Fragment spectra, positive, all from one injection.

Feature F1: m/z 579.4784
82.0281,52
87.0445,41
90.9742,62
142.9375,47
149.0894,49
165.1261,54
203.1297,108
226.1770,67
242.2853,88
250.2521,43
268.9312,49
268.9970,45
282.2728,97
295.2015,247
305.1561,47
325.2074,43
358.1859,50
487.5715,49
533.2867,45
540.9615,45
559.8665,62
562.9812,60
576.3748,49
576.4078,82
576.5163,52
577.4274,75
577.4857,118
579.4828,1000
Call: Low-mass fragments fit 87.0445 C4H7O2+, 82.0281 C4H4NO+. No confident formula. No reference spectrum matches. Retention time: 10.6 min.

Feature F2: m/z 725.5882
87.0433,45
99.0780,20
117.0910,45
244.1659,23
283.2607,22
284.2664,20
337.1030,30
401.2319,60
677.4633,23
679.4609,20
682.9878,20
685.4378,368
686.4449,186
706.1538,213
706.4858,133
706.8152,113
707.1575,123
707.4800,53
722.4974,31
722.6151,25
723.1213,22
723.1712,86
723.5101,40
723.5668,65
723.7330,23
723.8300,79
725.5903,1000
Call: Low-mass fragments fit 117.0910 C6H13O2+, 87.0433 C4H7O2+. No confident formula. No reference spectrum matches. Retention time: 10.7 min.

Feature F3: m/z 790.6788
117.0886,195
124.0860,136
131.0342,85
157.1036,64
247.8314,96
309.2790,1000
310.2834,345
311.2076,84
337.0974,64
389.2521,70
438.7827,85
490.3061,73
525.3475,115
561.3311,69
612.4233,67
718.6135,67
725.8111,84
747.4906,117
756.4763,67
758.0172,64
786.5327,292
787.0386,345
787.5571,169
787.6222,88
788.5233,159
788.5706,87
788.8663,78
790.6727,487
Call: Low-mass fragments fit 124.0860 C6H10N3+. No confident formula. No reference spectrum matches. Retention time: 10.7 min.

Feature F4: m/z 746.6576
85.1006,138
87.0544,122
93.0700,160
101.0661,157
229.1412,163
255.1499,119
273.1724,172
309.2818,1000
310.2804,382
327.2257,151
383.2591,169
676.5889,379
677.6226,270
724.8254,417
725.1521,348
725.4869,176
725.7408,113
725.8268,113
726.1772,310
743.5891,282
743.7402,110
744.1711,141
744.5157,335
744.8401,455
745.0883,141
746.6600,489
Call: Low-mass fragments fit 93.0700 C7H9+, 87.0544 C3H7N2O+, 85.1006 C6H13+. No confident formula. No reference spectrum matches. Retention time: 10.7 min.

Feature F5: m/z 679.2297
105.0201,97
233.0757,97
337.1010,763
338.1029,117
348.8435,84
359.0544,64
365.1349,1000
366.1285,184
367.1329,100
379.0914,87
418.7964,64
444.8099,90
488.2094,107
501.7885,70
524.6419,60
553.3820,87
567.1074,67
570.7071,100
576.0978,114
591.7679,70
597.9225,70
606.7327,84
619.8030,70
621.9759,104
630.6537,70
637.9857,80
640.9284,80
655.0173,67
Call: Formula candidates: C26H39N4O17+ (56% of fragment height). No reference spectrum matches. Retention time: 11.6 min.

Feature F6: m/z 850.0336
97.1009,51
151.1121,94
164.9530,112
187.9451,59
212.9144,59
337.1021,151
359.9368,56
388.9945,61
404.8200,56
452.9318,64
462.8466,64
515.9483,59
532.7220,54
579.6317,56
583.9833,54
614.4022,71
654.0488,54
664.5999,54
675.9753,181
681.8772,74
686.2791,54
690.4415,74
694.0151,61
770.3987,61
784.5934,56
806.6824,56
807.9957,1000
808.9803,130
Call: Low-mass fragments fit 151.1121 C10H15O+, 97.1009 C7H13+. No confident formula. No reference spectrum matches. Retention time: 11.6 min.

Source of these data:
Organism: Homo sapiens
Acquired on: maXis
This injection: material: feces
Data set: Danone fermentation study
Tags: fecal, fermentation, fermented foods
MassIVE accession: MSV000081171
